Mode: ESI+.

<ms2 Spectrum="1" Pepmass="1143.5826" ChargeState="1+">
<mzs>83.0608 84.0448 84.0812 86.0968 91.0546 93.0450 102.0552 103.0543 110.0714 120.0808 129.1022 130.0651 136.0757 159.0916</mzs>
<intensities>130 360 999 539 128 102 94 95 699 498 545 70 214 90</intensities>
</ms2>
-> Fragment formulas: 129.1022 C6H13N2O+, 110.0714 C5H8N3+, 84.0812 C5H10N+. Ion formula probably C56H79N12O14+. It comes off at 148 s.

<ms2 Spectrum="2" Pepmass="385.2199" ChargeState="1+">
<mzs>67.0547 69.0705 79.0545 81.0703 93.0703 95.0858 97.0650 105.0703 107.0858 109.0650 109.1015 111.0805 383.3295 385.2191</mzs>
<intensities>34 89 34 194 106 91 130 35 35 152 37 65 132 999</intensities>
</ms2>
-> Ion formula probably C18H34NaO7+. Another ion of the same compound would help confirm this. It comes off at 150 s.

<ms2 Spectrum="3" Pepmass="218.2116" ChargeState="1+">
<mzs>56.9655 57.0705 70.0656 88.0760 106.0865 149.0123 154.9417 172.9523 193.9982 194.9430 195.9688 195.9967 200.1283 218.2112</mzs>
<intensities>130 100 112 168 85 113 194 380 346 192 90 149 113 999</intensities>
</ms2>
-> Ion formula probably C12H28NO2+. A better scan would help confirm this. It comes off at 147 s.

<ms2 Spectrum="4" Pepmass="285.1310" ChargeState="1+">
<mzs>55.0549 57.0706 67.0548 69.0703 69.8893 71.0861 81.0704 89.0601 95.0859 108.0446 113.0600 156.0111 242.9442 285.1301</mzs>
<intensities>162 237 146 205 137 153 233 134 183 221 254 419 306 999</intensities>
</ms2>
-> Ion formula probably C12H22NaO6+. Another ion of the same compound would help confirm this. It comes off at 145 s.

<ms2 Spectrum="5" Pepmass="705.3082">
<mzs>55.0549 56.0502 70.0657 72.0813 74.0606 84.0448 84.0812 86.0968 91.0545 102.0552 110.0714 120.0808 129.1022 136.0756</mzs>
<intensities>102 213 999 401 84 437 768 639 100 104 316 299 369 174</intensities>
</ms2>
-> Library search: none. No formula scored well. By mass alone: 86.0968 C5H12N+, 84.0812 C5H10N+, 70.0657 C4H8N+. Possible markers: 86.0968 (leucine or isoleucine immonium), 84.0812 (lysine or pipecolate immonium), 70.0657 (proline immonium). It comes off at 151 s.

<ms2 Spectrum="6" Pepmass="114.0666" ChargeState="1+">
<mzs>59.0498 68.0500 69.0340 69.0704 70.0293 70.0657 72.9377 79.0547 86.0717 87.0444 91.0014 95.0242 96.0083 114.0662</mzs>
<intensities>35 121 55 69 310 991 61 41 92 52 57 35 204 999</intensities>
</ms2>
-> Fragments: 86.0717 C3H8N3+, 70.0293 C3H4NO+. C4H8N3O+; most likely C4H7N3O as [M+H]+. No structure assigned. It comes off at 146 s.

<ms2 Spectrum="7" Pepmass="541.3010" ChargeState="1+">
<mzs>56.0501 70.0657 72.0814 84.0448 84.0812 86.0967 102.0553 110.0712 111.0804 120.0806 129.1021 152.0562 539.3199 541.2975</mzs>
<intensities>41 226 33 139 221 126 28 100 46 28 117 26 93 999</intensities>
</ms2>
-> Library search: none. No formula scored well. By mass alone: 84.0812 C5H10N+, 84.0448 C4H6NO+, 70.0657 C4H8N+. Possible markers: 84.0812 (lysine or pipecolate immonium), 84.0448 (glutamate or glutamine fragment), 70.0657 (proline immonium). It comes off at 148 s.

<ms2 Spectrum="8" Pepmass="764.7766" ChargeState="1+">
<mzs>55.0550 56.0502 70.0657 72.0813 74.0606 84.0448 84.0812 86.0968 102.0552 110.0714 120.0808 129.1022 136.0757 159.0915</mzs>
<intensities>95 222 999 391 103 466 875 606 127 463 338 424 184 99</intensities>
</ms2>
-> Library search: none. No formula scored well. By mass alone: 86.0968 C5H12N+, 84.0812 C5H10N+, 70.0657 C4H8N+. Possible markers: 86.0968 (leucine or isoleucine immonium), 84.0812 (lysine or pipecolate immonium), 70.0657 (proline immonium). It comes off at 148 s.

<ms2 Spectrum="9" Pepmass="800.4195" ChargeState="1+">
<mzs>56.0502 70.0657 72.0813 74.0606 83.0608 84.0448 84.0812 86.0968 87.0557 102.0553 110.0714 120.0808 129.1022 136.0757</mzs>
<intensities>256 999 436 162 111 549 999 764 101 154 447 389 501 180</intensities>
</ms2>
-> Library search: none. No formula scored well. By mass alone: 86.0968 C5H12N+, 84.0812 C5H10N+, 70.0657 C4H8N+. Possible markers: 86.0968 (leucine or isoleucine immonium), 84.0812 (lysine or pipecolate immonium), 70.0657 (proline immonium). It comes off at 147 s.

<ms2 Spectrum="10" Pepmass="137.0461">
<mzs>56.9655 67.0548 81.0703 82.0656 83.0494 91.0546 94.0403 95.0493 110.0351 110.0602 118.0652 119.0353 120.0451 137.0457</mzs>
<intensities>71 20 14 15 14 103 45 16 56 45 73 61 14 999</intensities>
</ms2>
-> Peaks explained: 119.0353 C5H3N4+, 110.0351 C4H4N3O+, 94.0403 C4H4N3+. C5H5N4O+; most likely C5H4N4O as [M+H]+. No structure assigned. It comes off at 150 s.

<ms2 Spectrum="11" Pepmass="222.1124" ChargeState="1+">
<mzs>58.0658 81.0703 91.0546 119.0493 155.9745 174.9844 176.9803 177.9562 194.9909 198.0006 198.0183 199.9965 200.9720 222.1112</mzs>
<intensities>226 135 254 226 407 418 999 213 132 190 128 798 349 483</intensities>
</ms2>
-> Ion formula probably C12H16NO3+. Another ion of the same compound would help confirm this. Some main peaks are unassigned, so the spectrum may be mixed. It comes off at 142 s.

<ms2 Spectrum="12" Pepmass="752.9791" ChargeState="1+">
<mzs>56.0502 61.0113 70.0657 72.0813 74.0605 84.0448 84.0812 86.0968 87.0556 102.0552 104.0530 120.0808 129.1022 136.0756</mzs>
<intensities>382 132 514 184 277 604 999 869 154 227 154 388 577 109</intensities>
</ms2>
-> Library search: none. No formula scored well. By mass alone: 86.0968 C5H12N+, 84.0812 C5H10N+, 84.0448 C4H6NO+. Possible markers: 86.0968 (leucine or isoleucine immonium), 84.0812 (lysine or pipecolate immonium), 84.0448 (glutamate or glutamine fragment). It comes off at 144 s.

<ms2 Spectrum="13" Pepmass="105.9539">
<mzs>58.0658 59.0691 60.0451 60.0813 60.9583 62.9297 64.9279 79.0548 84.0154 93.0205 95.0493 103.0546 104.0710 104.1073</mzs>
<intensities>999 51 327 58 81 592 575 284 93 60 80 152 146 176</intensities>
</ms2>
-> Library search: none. No formula scored well. It comes off at 148 s.

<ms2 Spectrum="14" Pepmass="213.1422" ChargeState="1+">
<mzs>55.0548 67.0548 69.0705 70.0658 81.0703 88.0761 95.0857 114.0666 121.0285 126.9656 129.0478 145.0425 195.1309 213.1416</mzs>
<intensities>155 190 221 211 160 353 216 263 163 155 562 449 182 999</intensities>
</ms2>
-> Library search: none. No formula scored well. By mass alone: 95.0857 C7H11+, 69.0705 C5H9+, 67.0548 C5H7+. It comes off at 149 s.

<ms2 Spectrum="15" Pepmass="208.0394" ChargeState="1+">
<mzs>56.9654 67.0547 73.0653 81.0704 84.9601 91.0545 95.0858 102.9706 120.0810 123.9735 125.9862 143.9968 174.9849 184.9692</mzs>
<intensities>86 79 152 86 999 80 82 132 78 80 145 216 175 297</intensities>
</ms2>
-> Reads as inorganic or metal-containing ion. It comes off at 143 s.

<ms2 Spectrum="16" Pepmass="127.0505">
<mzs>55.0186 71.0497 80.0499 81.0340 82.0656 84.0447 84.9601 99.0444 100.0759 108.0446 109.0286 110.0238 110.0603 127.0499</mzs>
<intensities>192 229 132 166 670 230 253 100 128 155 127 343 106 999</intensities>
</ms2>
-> Main product ions: 110.0238 C5H4NO2+, 84.0447 C4H6NO+, 71.0497 C4H7O+, 55.0186 C3H3O+. C5H7N2O2+; most likely C5H6N2O2 as [M+H]+. No structure assigned. It comes off at 149 s.

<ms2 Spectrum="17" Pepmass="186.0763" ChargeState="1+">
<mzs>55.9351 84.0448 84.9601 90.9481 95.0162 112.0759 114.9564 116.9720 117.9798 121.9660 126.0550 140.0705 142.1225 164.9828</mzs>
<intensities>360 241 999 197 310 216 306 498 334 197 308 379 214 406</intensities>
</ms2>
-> Composition C8H12NO4+; not identified further. A better scan would help confirm this. Some main peaks are unassigned, so the spectrum may be mixed. It comes off at 142 s.

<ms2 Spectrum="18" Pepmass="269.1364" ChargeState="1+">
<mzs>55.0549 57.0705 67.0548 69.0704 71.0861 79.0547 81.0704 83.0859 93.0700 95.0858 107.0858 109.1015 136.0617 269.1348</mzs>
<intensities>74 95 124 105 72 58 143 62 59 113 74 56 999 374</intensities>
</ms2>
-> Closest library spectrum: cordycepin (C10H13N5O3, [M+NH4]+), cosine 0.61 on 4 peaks; too weak to name it. No formula scored well. By mass alone: 136.0617 C5H6N5+, 81.0704 C6H9+, 67.0548 C5H7+. Possible markers: 136.0617 (protonated adenine). It comes off at 150 s.

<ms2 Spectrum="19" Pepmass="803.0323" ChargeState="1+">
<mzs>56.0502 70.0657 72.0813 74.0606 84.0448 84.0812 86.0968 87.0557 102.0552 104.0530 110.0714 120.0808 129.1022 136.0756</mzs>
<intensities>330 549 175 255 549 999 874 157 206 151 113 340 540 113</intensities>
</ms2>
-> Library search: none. No formula scored well. By mass alone: 86.0968 C5H12N+, 84.0812 C5H10N+, 70.0657 C4H8N+. Possible markers: 86.0968 (leucine or isoleucine immonium), 84.0812 (lysine or pipecolate immonium), 70.0657 (proline immonium). It comes off at 146 s.

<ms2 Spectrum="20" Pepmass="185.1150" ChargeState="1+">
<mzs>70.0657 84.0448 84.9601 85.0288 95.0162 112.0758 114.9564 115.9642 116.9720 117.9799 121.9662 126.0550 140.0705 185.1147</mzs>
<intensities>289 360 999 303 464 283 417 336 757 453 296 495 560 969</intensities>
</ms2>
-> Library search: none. No formula scored well. By mass alone: 140.0705 C7H10NO2+, 126.0550 C6H8NO2+, 112.0758 C6H10NO+. It comes off at 147 s.

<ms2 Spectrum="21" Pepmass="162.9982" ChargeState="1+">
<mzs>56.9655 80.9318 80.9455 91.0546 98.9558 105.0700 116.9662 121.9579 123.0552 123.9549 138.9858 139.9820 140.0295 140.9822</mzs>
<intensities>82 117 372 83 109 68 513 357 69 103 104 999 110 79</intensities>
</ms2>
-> Reads as inorganic or metal-containing ion. A better scan would help confirm this. It comes off at 143 s.

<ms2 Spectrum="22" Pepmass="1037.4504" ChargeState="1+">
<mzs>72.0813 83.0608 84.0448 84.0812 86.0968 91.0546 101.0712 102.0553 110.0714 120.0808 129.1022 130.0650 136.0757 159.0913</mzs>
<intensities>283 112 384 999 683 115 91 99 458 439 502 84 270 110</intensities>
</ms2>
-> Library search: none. No formula scored well. By mass alone: 129.1022 C6H13N2O+, 86.0968 C5H12N+, 84.0812 C5H10N+. Possible markers: 86.0968 (leucine or isoleucine immonium), 84.0812 (lysine or pipecolate immonium). It comes off at 150 s.

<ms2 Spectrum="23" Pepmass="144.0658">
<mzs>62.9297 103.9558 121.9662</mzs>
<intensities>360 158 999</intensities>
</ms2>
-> Ion formula probably C6H10NO3+. A better scan would help confirm this. Some main peaks are unassigned, so the spectrum may be mixed. It comes off at 151 s.

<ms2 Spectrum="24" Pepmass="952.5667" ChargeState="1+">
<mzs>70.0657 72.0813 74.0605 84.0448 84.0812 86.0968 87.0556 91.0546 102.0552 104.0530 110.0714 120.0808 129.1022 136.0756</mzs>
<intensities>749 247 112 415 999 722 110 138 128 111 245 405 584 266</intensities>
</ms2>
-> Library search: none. No formula scored well. By mass alone: 86.0968 C5H12N+, 84.0812 C5H10N+, 70.0657 C4H8N+. Possible markers: 86.0968 (leucine or isoleucine immonium), 84.0812 (lysine or pipecolate immonium), 70.0657 (proline immonium). It comes off at 150 s.

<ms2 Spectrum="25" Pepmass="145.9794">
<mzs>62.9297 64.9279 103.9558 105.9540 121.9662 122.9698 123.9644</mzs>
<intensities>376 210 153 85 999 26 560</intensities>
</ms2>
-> Reads as inorganic or metal-containing ion. It comes off at 151 s.

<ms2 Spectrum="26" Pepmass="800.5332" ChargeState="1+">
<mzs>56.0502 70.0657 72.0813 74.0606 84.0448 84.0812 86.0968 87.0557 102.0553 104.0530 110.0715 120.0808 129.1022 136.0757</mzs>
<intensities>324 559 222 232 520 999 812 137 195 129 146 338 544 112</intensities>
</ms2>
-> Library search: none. No formula scored well. By mass alone: 86.0968 C5H12N+, 84.0812 C5H10N+, 70.0657 C4H8N+. Possible markers: 86.0968 (leucine or isoleucine immonium), 84.0812 (lysine or pipecolate immonium), 70.0657 (proline immonium). It comes off at 146 s.

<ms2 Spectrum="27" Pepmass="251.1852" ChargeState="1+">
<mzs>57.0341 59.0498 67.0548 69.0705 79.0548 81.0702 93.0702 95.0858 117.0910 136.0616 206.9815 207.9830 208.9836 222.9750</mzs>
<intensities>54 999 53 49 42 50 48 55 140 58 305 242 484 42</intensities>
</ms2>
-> Peaks explained: 117.0910 C6H13O2+, 95.0858 C7H11+, 81.0702 C6H9+, 67.0548 C5H7+, 59.0498 C3H7O+, 57.0341 C3H5O+. C12H27O5+; most likely C12H26O5 as [M+H]+. No structure assigned. It comes off at 144 s.
Possible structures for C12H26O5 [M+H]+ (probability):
- Tetrapropylene glycol, CC(O)COC(C)COC(C)COC(C)CO 0.29
- CC(O)COCC(C)OC(C)COCC(C)O 0.03
- not listed 0.68

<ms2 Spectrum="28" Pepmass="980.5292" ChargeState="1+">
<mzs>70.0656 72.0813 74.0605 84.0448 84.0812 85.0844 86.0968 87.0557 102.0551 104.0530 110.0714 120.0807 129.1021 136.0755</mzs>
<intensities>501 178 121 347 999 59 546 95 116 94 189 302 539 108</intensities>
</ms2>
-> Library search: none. No formula scored well. By mass alone: 129.1021 C6H13N2O+, 86.0968 C5H12N+, 84.0812 C5H10N+. Possible markers: 86.0968 (leucine or isoleucine immonium), 84.0812 (lysine or pipecolate immonium). It comes off at 145 s.

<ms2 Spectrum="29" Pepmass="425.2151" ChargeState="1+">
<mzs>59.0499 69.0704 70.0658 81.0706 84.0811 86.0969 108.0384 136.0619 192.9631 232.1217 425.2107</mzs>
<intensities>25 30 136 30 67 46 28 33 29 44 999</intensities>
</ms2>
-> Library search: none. No formula scored well. By mass alone: 136.0619 C5H6N5+, 86.0969 C5H12N+, 84.0811 C5H10N+. Possible markers: 136.0619 (protonated adenine), 86.0969 (leucine or isoleucine immonium), 84.0811 (lysine or pipecolate immonium). It comes off at 147 s.

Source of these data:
Mass spectrometer: Q Exactive Plus
Preparation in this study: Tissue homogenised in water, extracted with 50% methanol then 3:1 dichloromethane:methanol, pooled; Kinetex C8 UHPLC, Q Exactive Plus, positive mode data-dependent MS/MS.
Run type: pooled QC
Method: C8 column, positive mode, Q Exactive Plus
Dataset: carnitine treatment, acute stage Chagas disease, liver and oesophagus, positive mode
